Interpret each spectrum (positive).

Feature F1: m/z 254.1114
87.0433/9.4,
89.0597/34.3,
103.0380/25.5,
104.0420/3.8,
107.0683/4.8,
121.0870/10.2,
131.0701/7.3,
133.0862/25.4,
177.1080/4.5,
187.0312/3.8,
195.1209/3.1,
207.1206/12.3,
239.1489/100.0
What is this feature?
Small ions: 103.0380 C4H7O3+, 89.0597 C4H9O2+, 87.0433 C4H7O2+. Elutes at 1.8 min.

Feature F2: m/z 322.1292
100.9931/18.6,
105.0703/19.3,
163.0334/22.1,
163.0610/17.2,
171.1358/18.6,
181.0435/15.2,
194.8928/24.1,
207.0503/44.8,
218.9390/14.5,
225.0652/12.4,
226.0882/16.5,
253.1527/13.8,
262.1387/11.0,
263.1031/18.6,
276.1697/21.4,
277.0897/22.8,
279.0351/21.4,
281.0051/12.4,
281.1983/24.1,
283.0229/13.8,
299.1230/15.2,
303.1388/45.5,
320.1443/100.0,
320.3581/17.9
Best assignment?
Best ion formula, uncertain: C17H16N5O2+. This scan alone may not settle the call. Elutes at 2.1 min.

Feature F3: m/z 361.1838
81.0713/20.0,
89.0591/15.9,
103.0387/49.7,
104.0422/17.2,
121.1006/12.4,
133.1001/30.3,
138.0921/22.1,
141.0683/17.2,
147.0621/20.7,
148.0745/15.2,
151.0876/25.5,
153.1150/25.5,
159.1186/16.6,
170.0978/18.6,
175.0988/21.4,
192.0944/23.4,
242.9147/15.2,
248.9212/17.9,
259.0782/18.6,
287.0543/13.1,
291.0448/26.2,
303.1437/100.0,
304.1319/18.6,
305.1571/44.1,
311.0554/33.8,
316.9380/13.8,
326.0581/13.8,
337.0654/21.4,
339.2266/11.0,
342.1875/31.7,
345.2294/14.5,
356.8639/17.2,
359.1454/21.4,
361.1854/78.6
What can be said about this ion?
Small ions: 138.0921 C8H12NO+, 121.1006 C9H13+, 103.0387 C4H7O3+, 89.0591 C4H9O2+. Elutes at 2.4 min.

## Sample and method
Source: Homo sapiens
Instrument: maXis
Study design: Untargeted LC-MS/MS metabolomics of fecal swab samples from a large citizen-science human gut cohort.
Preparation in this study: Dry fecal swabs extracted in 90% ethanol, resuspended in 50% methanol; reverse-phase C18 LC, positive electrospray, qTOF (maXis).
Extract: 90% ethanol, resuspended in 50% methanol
Clinical group: healthy
Material: feces
Study: AmericanGut3K dataset
